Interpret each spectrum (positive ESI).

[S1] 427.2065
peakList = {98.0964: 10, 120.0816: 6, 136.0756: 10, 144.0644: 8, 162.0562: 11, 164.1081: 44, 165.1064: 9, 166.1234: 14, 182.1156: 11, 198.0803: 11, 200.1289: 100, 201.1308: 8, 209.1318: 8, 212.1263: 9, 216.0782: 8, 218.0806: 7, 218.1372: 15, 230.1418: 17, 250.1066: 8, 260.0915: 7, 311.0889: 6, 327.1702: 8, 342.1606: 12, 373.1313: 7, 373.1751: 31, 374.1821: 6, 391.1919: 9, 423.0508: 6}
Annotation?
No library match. Formula: undetermined. Precursor loses 3 H2O to 373.1751. Small ions: 144.0644 C6H10NO3+, 136.0756 C8H10NO+, 98.0964 C6H12N+. tR 1.1 min.

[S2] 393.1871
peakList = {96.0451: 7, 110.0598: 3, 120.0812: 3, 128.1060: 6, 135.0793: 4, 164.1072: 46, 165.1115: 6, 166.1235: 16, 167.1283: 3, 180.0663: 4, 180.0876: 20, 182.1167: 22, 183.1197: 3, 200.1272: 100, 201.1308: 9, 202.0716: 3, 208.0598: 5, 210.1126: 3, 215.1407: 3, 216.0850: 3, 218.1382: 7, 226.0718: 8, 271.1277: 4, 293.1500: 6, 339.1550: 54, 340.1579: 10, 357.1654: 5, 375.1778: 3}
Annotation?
Tentative composition C16H29N2O9+. tR 0.4 min.
Candidates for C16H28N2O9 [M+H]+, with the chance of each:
CC(C)CC(NCC1(O)OCC(O)C1O)C(=O)NC(CCC(=O)O)C(=O)O (in silico): 0.12
something else: 0.88
Peak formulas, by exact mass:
96.0451 C5H6NO+
128.1060 C7H14NO+
135.0793 C9H11O+
164.1072 C10H14NO+
182.1167 C10H16NO2+
200.1272 C10H18NO3+
208.0598 C10H10NO4+
218.1382 C10H20NO4+
271.1277 C12H19N2O5+
293.1500 C15H21N2O4+
339.1550 C16H23N2O6+
357.1654 C16H25N2O7+

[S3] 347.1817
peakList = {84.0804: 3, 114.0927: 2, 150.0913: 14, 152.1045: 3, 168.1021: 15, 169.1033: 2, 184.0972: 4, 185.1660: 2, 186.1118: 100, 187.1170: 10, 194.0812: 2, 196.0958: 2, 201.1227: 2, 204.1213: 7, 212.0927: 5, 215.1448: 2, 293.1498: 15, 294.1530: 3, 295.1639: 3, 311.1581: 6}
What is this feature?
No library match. Tentative formulas, best first: C15H27N2O7+, score 0.36. Precursor loses 3 H2O to 293.1498. Small ions: 168.1021 C9H14NO2+, 150.0913 C9H12NO+. tR 0.6 min.

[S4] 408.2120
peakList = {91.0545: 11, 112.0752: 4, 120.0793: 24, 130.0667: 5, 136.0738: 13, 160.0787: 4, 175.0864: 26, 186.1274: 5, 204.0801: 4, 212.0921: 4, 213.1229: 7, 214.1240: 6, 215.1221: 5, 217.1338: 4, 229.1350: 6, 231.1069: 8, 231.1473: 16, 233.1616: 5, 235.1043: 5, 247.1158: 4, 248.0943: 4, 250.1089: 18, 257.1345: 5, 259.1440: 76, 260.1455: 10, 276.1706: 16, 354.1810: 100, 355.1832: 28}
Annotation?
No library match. Formula: undetermined. Precursor loses 3 H2O to 354.1810, C5H8O4 to 276.1706. Small ions: 91.0545 C7H7+. tR 0.7 min.

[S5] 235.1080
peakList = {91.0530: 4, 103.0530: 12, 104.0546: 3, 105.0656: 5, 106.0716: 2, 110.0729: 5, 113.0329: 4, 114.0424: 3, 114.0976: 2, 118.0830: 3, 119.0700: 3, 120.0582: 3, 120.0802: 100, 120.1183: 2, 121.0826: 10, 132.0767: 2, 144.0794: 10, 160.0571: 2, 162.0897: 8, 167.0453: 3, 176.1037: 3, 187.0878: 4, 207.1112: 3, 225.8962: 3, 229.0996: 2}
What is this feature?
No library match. Tentative formulas, best first: C12H15N2O3+, score 0.39. Small ions: 120.0802 C8H10N+. tR 1.0 min.

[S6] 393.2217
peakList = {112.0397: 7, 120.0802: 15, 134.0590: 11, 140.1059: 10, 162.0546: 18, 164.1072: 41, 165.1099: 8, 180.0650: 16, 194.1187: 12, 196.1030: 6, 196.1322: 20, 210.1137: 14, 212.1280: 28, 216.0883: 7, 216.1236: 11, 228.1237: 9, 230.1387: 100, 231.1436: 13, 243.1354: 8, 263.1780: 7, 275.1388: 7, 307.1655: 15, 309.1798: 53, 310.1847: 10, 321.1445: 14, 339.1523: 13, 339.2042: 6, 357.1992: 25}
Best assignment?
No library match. Tentative formulas, best first: C17H33N2O8+, score 0.11. Precursor loses 2 H2O to 357.1992. Small ions: 164.1072 C10H14NO+, 120.0802 C8H10N+, 112.0397 C5H6NO2+. tR 0.7 min.

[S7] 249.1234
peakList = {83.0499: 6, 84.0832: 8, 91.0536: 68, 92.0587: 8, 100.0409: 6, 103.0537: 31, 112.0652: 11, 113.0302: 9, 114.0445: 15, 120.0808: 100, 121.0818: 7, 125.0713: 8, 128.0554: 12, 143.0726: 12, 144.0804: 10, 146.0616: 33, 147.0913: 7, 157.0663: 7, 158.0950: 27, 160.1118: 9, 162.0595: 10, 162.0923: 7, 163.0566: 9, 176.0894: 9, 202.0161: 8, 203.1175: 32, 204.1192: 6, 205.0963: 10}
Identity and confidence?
Tentative composition C13H17N2O3+. Likely class: Carboxylic acids and derivatives. tR 1.4 min.
Candidates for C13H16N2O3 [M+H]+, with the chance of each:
2-oxo-5-phenyl-N-propyl-1,3-oxazolidine-3-carboxamide, CCCNC(=O)N1CC(c2ccccc2)OC1=O: 0.16
something else: 0.84
Peak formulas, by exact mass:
83.0499 C5H7O+
91.0536 C7H7+
103.0537 C8H7+
120.0808 C8H10N+
125.0713 C6H9N2O+
143.0726 C10H9N+•
144.0804 C10H10N+
147.0913 C9H11N2+
160.1118 C11H14N+
203.1175 C12H15N2O+
205.0963 C11H13N2O2+

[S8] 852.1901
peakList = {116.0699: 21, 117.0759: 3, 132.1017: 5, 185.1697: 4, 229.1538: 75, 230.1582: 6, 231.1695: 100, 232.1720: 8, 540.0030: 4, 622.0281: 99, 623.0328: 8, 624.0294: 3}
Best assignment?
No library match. Formula: undetermined. Small ions: 132.1017 C6H14NO2+, 116.0699 C5H10NO2+. tR 1.0 min.

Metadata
Species: Mus musculus
MS platform: impact
Material: caecum tissue
Method: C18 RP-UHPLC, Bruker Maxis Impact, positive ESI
Health: healthy
Extract: methanol-water (1:1)
Dataset: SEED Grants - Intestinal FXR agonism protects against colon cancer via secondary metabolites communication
